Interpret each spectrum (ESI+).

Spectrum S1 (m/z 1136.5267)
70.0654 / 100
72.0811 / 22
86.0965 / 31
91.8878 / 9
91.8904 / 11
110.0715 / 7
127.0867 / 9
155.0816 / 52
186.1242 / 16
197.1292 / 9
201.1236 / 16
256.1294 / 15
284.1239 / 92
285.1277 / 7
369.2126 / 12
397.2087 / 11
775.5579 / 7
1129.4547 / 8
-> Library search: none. Formula: undetermined. By mass alone: 155.0816 C7H11N2O2+, 127.0867 C6H11N2O+, 110.0715 C5H8N3+, 86.0965 C5H12N+, 72.0811 C4H10N+, 70.0654 C4H8N+. Retention time: 2.9 min.

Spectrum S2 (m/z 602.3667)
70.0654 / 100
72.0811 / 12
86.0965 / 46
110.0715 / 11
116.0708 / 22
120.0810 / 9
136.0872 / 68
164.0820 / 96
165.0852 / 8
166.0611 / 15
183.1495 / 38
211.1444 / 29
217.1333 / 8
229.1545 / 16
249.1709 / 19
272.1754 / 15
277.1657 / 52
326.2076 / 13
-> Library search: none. Formula: undetermined. By mass alone: 136.0872 C7H10N3+, 120.0810 C8H10N+, 116.0708 C5H10NO2+, 110.0715 C5H8N3+, 86.0965 C5H12N+, 72.0811 C4H10N+, 70.0654 C4H8N+. Retention time: 3.0 min.

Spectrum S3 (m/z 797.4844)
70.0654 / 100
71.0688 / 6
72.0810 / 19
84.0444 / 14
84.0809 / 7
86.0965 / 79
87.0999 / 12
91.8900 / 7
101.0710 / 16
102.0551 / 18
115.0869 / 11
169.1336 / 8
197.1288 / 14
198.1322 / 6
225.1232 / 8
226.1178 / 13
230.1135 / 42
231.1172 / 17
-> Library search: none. Formula: undetermined. By mass alone: 169.1336 C9H17N2O+, 115.0869 C5H11N2O+, 102.0551 C4H8NO2+, 101.0710 C4H9N2O+, 86.0965 C5H12N+, 84.0809 C5H10N+, 84.0444 C4H6NO+, 72.0810 C4H10N+, 70.0654 C4H8N+. Retention time: 3.1 min.

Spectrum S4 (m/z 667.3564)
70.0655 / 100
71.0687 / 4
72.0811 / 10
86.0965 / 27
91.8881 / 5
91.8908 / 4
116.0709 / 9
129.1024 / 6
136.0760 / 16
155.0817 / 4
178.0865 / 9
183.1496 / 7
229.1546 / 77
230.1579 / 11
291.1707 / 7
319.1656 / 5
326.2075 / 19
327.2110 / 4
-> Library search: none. Formula: undetermined. By mass alone: 136.0760 C8H10NO+, 129.1024 C6H13N2O+, 116.0709 C5H10NO2+, 86.0965 C5H12N+, 72.0811 C4H10N+, 70.0655 C4H8N+. Retention time: 3.1 min.

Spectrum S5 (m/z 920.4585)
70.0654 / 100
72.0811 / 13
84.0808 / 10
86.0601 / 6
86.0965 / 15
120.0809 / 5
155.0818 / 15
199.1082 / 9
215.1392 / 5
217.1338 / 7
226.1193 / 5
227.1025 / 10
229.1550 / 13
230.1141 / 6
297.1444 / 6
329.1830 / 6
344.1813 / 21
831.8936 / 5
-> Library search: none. Formula: undetermined. By mass alone: 155.0818 C7H11N2O2+, 120.0809 C8H10N+, 86.0965 C5H12N+, 86.0601 C4H8NO+, 84.0808 C5H10N+, 72.0811 C4H10N+, 70.0654 C4H8N+. Retention time: 3.2 min.

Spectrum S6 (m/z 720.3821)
56.0500 / 6 C3H6N+
70.0655 / 100 C4H8N+
71.0688 / 8
72.0811 / 13 C4H10N+
84.0810 / 6 C5H10N+
86.0965 / 22 C5H12N+
91.8891 / 11
110.0713 / 6 C5H8N3+
114.0917 / 8 C6H12NO+
116.0708 / 7 C5H10NO2+
120.0810 / 9 C8H10N+
136.0762 / 5 C8H10NO+
183.1495 / 5 C10H19N2O+
229.1543 / 10 C11H21N2O3+
244.1291 / 7 C10H18N3O4+
263.1389 / 26 C14H19N2O3+
360.1918 / 34 C19H26N3O4+
361.1956 / 10
-> Ion C35H54N5O11+, likely [M+H]+ of C35H53N5O11; structure open. This scan alone may not settle the call. Estimated probability 0.73. Retention time: 3.2 min.

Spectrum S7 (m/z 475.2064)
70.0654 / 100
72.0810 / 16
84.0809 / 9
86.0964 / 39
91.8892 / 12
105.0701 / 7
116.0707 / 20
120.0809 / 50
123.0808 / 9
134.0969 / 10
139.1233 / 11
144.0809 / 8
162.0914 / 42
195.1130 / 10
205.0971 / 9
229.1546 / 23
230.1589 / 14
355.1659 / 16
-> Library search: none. Candidate ion formulas, none certain: C24H31N2O8+ 0.08. By mass alone: 144.0809 C10H10N+, 139.1233 C8H15N2+, 134.0969 C9H12N+, 123.0808 C8H11O+, 120.0809 C8H10N+, 116.0707 C5H10NO2+, 105.0701 C8H9+, 86.0964 C5H12N+, 84.0809 C5H10N+, 72.0810 C4H10N+, 70.0654 C4H8N+. Retention time: 3.2 min.

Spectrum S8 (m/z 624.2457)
70.0654 / 100 C4H8N+
72.0810 / 15 C4H10N+
84.0444 / 5 C4H6NO+
86.0965 / 24 C5H12N+
91.8892 / 16
110.0717 / 5 C5H8N3+
116.0706 / 9 C5H10NO2+
120.0811 / 7 C8H10N+
129.1025 / 6 C6H13N2O+
169.1337 / 10 C9H17N2O+
211.0299 / 4
244.2419 / 5
321.8042 / 5
348.7146 / 6
373.1850 / 5
380.1251 / 5
425.4851 / 5
468.0884 / 4
-> Ion C29H39N5NaO7S+, likely [M+Na]+ of C29H39N5O7S; structure open. Another ion of the same compound would help confirm this. Estimated probability 0.85. Retention time: 3.3 min.

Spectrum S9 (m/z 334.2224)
55.0548 / 7 C4H7+
59.0496 / 5 C3H7O+
69.0702 / 6 C5H9+
70.0654 / 4
95.0854 / 5 C7H11+
97.0649 / 16 C6H9O+
99.0441 / 10 C5H7O2+
99.0804 / 8 C6H11O+
101.0598 / 9 C5H9O2+
111.0805 / 5 C7H11O+
113.0599 / 18 C6H9O2+
120.0810 / 5
123.0806 / 6 C8H11O+
127.0757 / 6 C7H11O2+
130.0654 / 100
131.0687 / 7
157.0859 / 6 C8H13O3+
169.0860 / 6 C9H13O3+
-> Tentative composition C16H32NO6+. Estimated probability 0.76. Retention time: 3.4 min.

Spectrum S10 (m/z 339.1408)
90.9766 / 16
91.8896 / 6
97.0649 / 12 C6H9O+
111.0053 / 6 C3H4NaO3+
121.0625 / 34 C6H10NaO+
123.0417 / 46 C5H8NaO2+
123.0808 / 10 C8H11O+
124.0453 / 8
137.0577 / 79 C6H10NaO2+
138.0607 / 9
149.0577 / 6 C7H10NaO2+
164.0809 / 12
165.0524 / 9 C7H10NaO3+
180.1027 / 6
209.0787 / 100 C9H14NaO4+
210.0819 / 13
265.1044 / 21 C12H18NaO5+ loss of C3H6O2
265.1898 / 6
-> Ion C15H24NaO7+, likely [M+Na]+ of C15H24O7; structure open. Estimated probability 0.79. Retention time: 3.7 min.

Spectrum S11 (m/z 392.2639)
57.0703 / 11 C4H9+
69.0702 / 3
71.0858 / 14 C5H11+
73.0650 / 2
74.0967 / 2
95.0856 / 4
97.0649 / 12 C6H9O+
99.0441 / 14 C5H7O2+
101.0598 / 4 C5H9O2+
111.0806 / 3
113.0599 / 6 C6H9O2+
115.0756 / 4
123.0805 / 6 C8H11O+
149.0235 / 100 C8H5O3+
150.0268 / 11
157.0859 / 3
167.0344 / 7 C8H7O4+
199.0546 / 3
-> Ion C19H38NO7+, likely [M+NH4]+ of C19H34O7; structure open. Estimated probability 0.86. Retention time: 3.8 min.

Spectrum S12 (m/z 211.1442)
70.0654 / 55 C4H8N+
72.0810 / 21 C4H10N+
80.9480 / 43
86.0965 / 56 C5H12N+
88.0757 / 32 C4H10NO+
88.9526 / 15
95.0856 / 17 C7H11+
96.0808 / 28 C6H10N+
98.0600 / 16 C5H8NO+
98.0963 / 19 C6H12N+
126.1280 / 29 C8H16N+ loss of C3H3NO2
139.1232 / 45 C8H15N2+ loss of C3H4O2
141.1387 / 48 C8H17N2+ loss of C3H2O2
147.1169 / 16
151.1116 / 16 C10H15O+ loss of CH4N2O
167.1544 / 46 C10H19N2+ loss of CO2
195.0770 / 27
211.1442 / 100 C11H19N2O2+ (precursor)
-> Tentative composition C11H19N2O2+. Estimated probability 0.86. Retention time: 4.0 min.

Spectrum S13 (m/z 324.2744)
57.0703 / 23 C4H9+
69.0703 / 7 C5H9+
71.0858 / 35 C5H11+
75.0782 / 6
80.9480 / 11
89.0597 / 100 C4H9O2+
90.9766 / 7
124.0633 / 6
133.0861 / 41 C6H13O3+
195.1228 / 21 C8H19O5+
207.1008 / 6
242.0079 / 8
265.8246 / 6
307.2477 / 36 C16H35O5+ loss of NH3
-> Tentatively CCCCCCCCOCCOCCOCCOCCO (C16H34O5, [M+NH4]+). Likely class: Organooxygen compounds. Estimated probability 0.61. Retention time: 4.7 min.
Ranked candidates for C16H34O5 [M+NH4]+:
0.61 CCCCCCCCOCCOCCOCCOCCO
0.39 something else

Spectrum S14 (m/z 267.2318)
60.0449 / 13
69.0701 / 38 C5H9+
80.9481 / 16
83.0856 / 26 C6H11+
85.0649 / 21 C5H9O+
90.9767 / 40
95.0855 / 26 C7H11+
97.1012 / 16 C7H13+
107.0855 / 21 C8H11+
109.1013 / 100 C8H13+
121.1013 / 25 C9H13+
123.1170 / 25 C9H15+
127.1121 / 12 C8H15O+
135.1172 / 31 C10H15+
136.0621 / 45
191.1794 / 16 C14H23+ loss of C3H8O2
226.2530 / 13
231.2110 / 18 C17H27+ loss of 2 H2O
-> Ion C17H31O2+, likely [M+H]+ of C17H30O2; structure open. Estimated probability 0.78. Retention time: 4.7 min.

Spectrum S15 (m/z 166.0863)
84.9598 / 61
102.9703 / 11
103.0543 / 3
120.0810 / 100 C8H10N+ loss of CH2O2
120.9810 / 5
121.0843 / 8
124.0872 / 5
125.1076 / 3
125.9865 / 2
131.0494 / 3
143.9971 / 3
166.0865 / 4 C9H12NO2+ (precursor)
-> Tentatively Phenylalanine, NC(Cc1ccccc1)C(=O)O (C9H11NO2, [M+H]+). Estimated probability 0.50. Retention time: 5.0 min.
Ranked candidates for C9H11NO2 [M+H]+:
0.50 Phenylalanine, NC(Cc1ccccc1)C(=O)O
0.50 something else

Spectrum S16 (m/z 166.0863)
84.9598 / 60
102.9703 / 12
103.0543 / 3
120.0810 / 100 C8H10N+ loss of CH2O2
120.9810 / 3
121.0843 / 8
124.0872 / 6
125.1076 / 3
125.9865 / 2
131.0494 / 3
143.9970 / 3
166.0864 / 4 C9H12NO2+ (precursor)
-> Tentatively Phenylalanine, NC(Cc1ccccc1)C(=O)O (C9H11NO2, [M+H]+). Estimated probability 0.50. Retention time: 5.3 min.
Ranked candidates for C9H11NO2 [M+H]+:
0.50 Phenylalanine, NC(Cc1ccccc1)C(=O)O
0.50 something else

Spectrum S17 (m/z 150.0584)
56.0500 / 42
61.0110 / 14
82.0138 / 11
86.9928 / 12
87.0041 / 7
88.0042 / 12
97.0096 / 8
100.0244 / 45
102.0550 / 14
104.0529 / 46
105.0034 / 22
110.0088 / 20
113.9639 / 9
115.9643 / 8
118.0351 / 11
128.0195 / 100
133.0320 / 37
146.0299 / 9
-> Ion C5H12NO2S+, likely [M+H]+ of C5H11NO2S; structure open. Much of the strong signal is not assigned to this ion. Retention time: 5.8 min.

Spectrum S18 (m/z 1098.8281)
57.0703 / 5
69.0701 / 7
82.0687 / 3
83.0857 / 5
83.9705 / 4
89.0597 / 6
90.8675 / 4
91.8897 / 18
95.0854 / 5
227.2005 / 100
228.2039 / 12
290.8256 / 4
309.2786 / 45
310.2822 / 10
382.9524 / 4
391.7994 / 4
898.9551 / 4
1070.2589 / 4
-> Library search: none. Formula: undetermined. By mass alone: 95.0854 C7H11+, 89.0597 C4H9O2+, 83.0857 C6H11+, 69.0701 C5H9+. Retention time: 7.8 min.

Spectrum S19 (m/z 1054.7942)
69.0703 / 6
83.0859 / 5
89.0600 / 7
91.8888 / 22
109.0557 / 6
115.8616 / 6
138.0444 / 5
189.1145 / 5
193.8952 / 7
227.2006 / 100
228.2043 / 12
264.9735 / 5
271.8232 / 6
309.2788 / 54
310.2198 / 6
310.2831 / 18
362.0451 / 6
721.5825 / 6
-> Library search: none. Formula: undetermined. By mass alone: 89.0600 C4H9O2+, 69.0703 C5H9+. Retention time: 7.9 min.

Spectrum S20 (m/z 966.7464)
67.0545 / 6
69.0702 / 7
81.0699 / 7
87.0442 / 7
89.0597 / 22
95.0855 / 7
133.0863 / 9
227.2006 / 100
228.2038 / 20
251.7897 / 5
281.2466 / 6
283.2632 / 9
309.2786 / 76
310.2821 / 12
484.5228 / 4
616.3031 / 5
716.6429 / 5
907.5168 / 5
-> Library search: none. Formula: undetermined. By mass alone: 133.0863 C6H13O3+, 95.0855 C7H11+, 89.0597 C4H9O2+, 87.0442 C4H7O2+, 81.0699 C6H9+, 69.0702 C5H9+, 67.0545 C5H7+. Retention time: 8.0 min.

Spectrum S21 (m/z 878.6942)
63.8827 / 4
64.0775 / 5
65.9432 / 4
67.0545 / 5 C5H7+
73.9267 / 5
89.0598 / 12
91.8881 / 13
91.8911 / 11
227.2005 / 100 C14H27O2+
228.2040 / 18
267.2397 / 6
300.9846 / 6
309.2788 / 64 C20H37O2+
310.2821 / 12
674.9221 / 5
715.3668 / 6
717.0246 / 6
-> Ion C48H96NO12+, likely [M+NH4]+ of C48H92O12; structure open. This scan alone may not settle the call. Estimated probability 0.76. Retention time: 8.0 min.
Ranked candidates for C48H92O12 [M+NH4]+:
0.15 CCCCCCCCC=CCCCCCCCC(=O)OCCOCCOCCOCCOCCOCCOCCOCCOCCOC(=O)CCCCCCCCCCC (in silico)
0.85 something else

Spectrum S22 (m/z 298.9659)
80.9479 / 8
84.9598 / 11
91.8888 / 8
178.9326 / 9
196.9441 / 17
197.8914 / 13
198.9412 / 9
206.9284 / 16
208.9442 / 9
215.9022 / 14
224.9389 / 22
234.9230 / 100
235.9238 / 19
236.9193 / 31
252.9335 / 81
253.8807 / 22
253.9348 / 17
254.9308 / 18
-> Likely inorganic or metal-containing ion. Estimated probability 0.80. Retention time: 8.4 min.

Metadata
MS platform: Q Exactive
Run type: blank
Title: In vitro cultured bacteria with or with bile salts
Keywords: Bile acids, Mono-culture
